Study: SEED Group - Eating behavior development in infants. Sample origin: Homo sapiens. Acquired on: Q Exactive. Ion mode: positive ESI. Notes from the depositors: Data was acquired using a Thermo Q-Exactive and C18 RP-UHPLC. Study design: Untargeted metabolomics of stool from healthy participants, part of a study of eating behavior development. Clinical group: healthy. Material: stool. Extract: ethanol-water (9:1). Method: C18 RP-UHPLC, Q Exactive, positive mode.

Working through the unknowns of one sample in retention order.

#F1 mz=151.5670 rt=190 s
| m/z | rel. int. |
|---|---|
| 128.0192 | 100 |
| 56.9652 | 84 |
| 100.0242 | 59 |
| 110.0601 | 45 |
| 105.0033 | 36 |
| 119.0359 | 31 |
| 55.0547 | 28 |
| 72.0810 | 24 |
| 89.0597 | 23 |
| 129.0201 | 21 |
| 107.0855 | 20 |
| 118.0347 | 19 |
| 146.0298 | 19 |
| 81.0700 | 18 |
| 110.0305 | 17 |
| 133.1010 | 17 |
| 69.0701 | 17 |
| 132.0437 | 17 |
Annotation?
No annotation.

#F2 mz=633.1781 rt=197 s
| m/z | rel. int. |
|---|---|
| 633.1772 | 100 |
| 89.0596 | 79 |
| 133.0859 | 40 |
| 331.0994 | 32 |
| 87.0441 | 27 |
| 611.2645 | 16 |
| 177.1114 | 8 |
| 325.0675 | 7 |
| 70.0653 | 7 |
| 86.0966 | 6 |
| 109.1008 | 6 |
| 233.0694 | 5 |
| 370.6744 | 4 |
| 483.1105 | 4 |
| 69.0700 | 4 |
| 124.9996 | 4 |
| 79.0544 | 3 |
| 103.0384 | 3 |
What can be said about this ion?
C28H34NaO15+; most likely C28H34O15 as [M+Na]+. No structure assigned. Likely class: Flavonoids.
Candidates for C28H34O15 [M+Na]+, with the chance of each: Hesperidin, COc1ccc(C2CC(=O)c3c(O)cc(OC4OC(COC5OC(C)C(O)C(O)C5O)C(O)C(O)C4O)cc3O2)cc1O: 0.30 | Clematin, COc1cc(C2CC(=O)c3c(O)cc(OC4OC(COC5OC(C)C(O)C(O)C5O)C(O)C(O)C4O)cc3O2)ccc1O: 0.04 | other: 0.66
Annotated peaks: 633.1772 = C28H34NaO15+ precursor | 331.0994 = C12H20NaO9+ | 325.0675 = C16H14NaO6+ | 177.1114 = C8H17O4+ | 109.1008 = C8H13+ | 103.0384 = C4H7O3+ | 89.0596 = C4H9O2+ | 87.0441 = C4H7O2+ | 79.0544 = C6H7+ | 69.0700 = C5H9+

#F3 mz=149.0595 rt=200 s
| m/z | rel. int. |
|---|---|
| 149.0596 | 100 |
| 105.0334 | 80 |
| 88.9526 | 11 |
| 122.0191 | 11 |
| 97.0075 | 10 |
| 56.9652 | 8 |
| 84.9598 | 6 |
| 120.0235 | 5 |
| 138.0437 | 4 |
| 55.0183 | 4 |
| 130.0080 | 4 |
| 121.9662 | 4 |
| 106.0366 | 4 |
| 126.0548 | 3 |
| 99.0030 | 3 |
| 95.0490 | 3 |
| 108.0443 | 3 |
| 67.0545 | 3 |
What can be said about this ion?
C9H9O2+; most likely C9H8O2 as [M+H]+. No structure assigned.
Candidates for C9H8O2 [M+H]+, with the chance of each: Vinyl benzoate, C=COC(=O)c1ccccc1: 0.11 | other: 0.89
Annotated peaks: 149.0596 = C9H9O2+ precursor | 105.0334 = C7H5O+ (loss of C2H4O) | 55.0183 = C3H3O+ (loss of C6H6O)

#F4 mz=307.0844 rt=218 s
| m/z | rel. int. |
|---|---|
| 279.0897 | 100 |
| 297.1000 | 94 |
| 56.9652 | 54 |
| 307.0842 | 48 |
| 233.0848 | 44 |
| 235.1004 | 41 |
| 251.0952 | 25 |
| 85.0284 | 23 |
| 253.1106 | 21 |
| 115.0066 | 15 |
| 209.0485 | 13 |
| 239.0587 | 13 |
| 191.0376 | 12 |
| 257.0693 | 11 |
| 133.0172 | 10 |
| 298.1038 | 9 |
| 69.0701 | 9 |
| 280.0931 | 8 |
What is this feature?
Likely calcium adduct ion: CaC14H19O5+.

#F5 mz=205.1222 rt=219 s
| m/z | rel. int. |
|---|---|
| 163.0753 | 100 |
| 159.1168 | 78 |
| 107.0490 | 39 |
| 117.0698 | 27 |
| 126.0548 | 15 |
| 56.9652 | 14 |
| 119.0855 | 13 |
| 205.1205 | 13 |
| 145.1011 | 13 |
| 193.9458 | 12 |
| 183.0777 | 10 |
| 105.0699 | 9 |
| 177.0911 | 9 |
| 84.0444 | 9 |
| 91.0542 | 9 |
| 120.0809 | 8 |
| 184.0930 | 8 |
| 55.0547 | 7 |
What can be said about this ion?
[M+H-H2O]+ of C13H18O3, probably 2-Hydroxyibuprofen, CC(C(=O)O)c1ccc(CC(C)(C)O)cc1. Likely class: Phenylpropanoic acids.
Candidates for C13H18O3 [M+H-H2O]+, with the chance of each: 2-Hydroxyibuprofen, CC(C(=O)O)c1ccc(CC(C)(C)O)cc1: 0.88 | 1-Hydroxyibuprofen, CC(C(=O)O)c1ccc(C(O)C(C)C)cc1: 0.03 | other: 0.09
Annotated peaks: 205.1205 = C13H17O2+ precursor | 177.0911 = C11H13O2+ (loss of C2H4) | 163.0753 = C10H11O2+ (loss of C3H6) | 159.1168 = C12H15+ (loss of CH2O2) | 145.1011 = C11H13+ (loss of C2H4O2) | 119.0855 = C9H11+ (loss of C4H6O2) | 117.0698 = C9H9+ (loss of C4H8O2) | 107.0490 = C7H7O+ (loss of C6H10O) | 105.0699 = C8H9+ | 91.0542 = C7H7+ benzyl/tropylium | 55.0547 = C4H7+

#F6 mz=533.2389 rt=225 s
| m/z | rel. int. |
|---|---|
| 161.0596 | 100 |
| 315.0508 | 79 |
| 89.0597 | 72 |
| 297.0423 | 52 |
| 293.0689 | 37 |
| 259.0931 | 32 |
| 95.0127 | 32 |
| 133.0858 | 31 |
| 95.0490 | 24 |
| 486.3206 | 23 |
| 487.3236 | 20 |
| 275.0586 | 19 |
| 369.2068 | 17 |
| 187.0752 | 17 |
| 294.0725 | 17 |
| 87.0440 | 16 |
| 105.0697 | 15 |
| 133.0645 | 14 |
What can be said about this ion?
Low-mass fragments fit 105.0697 C8H9+, 95.0490 C6H7O+, 95.0127 C5H3O2+, 89.0597 C4H9O2+, 87.0440 C4H7O2+. Possible markers: 89.0597 (polyethylene glycol unit).

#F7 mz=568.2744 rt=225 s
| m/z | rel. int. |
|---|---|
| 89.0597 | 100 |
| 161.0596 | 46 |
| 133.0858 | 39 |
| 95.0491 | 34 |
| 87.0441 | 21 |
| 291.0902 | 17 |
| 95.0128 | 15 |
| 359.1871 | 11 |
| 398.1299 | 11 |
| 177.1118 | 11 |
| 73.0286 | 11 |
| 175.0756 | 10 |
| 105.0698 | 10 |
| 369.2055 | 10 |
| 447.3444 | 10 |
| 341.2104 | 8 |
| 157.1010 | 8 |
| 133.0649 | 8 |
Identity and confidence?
Tentative composition C28H42NO11+.
Annotated peaks: 369.2055 = C23H29O4+ | 341.2104 = C22H29O3+ | 291.0902 = C18H13NO3+• | 177.1118 = C8H17O4+ | 175.0756 = C11H11O2+ | 161.0596 = C10H9O2+ | 157.1010 = C12H13+ | 133.0649 = C9H9O+ | 105.0698 = C8H9+ | 95.0491 = C6H7O+ | 95.0128 = C5H3O2+ | 89.0597 = C4H9O2+ | 87.0441 = C4H7O2+ | 73.0286 = C3H5O2+

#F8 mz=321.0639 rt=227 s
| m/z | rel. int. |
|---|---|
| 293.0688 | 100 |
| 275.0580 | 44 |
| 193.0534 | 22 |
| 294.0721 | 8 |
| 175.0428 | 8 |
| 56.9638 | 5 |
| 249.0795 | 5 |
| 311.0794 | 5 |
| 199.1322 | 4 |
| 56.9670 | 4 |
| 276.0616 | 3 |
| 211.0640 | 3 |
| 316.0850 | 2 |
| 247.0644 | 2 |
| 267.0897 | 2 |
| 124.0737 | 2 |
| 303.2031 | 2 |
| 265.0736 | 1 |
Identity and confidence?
Likely calcium adduct ion: CaC14H17O6+.

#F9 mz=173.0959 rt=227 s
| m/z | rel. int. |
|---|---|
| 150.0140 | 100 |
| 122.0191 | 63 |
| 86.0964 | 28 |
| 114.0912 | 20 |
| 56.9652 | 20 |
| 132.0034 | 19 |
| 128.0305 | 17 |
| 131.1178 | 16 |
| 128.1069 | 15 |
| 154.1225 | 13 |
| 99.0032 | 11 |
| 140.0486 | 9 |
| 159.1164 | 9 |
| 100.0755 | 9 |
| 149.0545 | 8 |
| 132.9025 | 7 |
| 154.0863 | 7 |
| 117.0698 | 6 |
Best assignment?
Low-mass fragments fit 117.0698 C9H9+.

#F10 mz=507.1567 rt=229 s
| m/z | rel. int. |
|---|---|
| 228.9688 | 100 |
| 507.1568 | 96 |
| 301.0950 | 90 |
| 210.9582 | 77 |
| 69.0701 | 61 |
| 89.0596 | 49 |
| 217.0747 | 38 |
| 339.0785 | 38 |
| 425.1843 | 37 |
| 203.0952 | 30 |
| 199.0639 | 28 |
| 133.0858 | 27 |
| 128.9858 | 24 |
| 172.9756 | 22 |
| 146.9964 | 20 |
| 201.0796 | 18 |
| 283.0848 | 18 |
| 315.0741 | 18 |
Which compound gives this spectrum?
Low-mass fragments fit 89.0596 C4H9O2+, 69.0701 C5H9+. Possible markers: 89.0596 (polyethylene glycol unit).

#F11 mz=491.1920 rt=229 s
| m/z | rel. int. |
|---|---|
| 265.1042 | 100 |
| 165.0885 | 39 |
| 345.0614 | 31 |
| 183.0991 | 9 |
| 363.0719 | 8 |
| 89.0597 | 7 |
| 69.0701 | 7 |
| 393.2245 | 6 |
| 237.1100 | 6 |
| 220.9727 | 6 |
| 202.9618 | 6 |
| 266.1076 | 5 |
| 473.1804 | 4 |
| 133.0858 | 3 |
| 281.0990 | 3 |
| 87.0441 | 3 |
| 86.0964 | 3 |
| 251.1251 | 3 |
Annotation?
Tentative composition C20H36NaO10S+.
Annotated peaks: 393.2245 = C20H34NaO6+ (loss of H2O4S) | 363.0719 = C12H20NaO9S+ | 345.0614 = C12H18NaO8S+ | 237.1100 = C11H18NaO4+ | 220.9727 = C4H6NaO7S+ | 202.9618 = C4H4NaO6S+ | 183.0991 = C8H16NaO3+ | 165.0885 = C8H14NaO2+ | 89.0597 = C4H9O2+ | 69.0701 = C5H9+

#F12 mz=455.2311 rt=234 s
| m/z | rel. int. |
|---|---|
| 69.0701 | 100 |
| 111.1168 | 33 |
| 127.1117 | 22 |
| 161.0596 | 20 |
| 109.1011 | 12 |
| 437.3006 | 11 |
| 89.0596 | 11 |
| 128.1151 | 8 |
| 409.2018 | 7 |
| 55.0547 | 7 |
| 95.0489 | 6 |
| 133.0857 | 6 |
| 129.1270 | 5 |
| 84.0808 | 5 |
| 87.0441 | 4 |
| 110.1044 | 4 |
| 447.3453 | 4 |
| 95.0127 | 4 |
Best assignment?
Tentative composition C20H39O9S+. Another ion of the same compound would help confirm this.
Annotated peaks: 161.0596 = C10H9O2+ | 129.1270 = C8H17O+ | 127.1117 = C8H15O+ | 111.1168 = C8H15+ | 109.1011 = C8H13+ | 95.0489 = C6H7O+ | 89.0596 = C4H9O2+ | 87.0441 = C4H7O2+ | 69.0701 = C5H9+ | 55.0547 = C4H7+

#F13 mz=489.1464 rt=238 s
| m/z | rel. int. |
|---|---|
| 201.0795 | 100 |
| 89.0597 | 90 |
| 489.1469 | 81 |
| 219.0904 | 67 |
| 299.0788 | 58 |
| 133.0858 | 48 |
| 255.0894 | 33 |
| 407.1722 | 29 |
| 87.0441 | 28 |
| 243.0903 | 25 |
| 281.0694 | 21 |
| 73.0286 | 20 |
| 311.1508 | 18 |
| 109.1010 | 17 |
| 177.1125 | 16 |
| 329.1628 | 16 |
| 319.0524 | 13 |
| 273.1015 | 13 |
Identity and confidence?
Low-mass fragments fit 109.1010 C8H13+, 89.0597 C4H9O2+, 87.0441 C4H7O2+, 73.0286 C3H5O2+. Possible markers: 89.0597 (polyethylene glycol unit).

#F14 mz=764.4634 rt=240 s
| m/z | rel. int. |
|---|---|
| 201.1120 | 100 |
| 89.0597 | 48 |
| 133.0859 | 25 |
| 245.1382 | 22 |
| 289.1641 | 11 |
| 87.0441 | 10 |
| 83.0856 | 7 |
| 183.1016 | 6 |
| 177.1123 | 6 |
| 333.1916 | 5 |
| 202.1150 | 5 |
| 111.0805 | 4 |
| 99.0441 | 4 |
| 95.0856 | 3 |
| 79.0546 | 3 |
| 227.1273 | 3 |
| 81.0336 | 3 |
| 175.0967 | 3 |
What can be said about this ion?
C34H70NO17+; most likely C34H66O17 as [M+NH4]+. No structure assigned.
Candidates for C34H66O17 [M+NH4]+, with the chance of each: O=C(O)CCCCCCC(=O)OCCOCCOCCOCCOCCOCCOCCOCCOCCOCCOCCOCCOCCO (in silico): 0.15 | other: 0.85
Annotated peaks: 333.1916 = C16H29O7+ | 289.1641 = C14H25O6+ | 245.1382 = C12H21O5+ | 201.1120 = C10H17O4+ | 183.1016 = C10H15O3+ | 177.1123 = C8H17O4+ | 111.0805 = C7H11O+ | 89.0597 = C4H9O2+ | 87.0441 = C4H7O2+ | 83.0856 = C6H11+

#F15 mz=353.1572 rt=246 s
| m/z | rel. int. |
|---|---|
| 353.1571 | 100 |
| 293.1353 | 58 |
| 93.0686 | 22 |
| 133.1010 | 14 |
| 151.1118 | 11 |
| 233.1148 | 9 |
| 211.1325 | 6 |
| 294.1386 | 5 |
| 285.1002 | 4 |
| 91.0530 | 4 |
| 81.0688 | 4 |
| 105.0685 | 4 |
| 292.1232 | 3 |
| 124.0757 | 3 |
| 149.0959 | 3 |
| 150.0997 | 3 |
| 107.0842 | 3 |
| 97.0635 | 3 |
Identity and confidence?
C16H26NaO7+; most likely C16H26O7 as [M+Na]+. No structure assigned. Another ion of the same compound would help confirm this.
Annotated peaks: 353.1571 = C16H26NaO7+ precursor | 293.1353 = C14H22NaO5+ (loss of C2H4O2) | 233.1148 = C12H18NaO3+ | 211.1325 = C12H19O3+ | 151.1118 = C10H15O+ | 149.0959 = C10H13O+ | 81.0688 = C6H9+
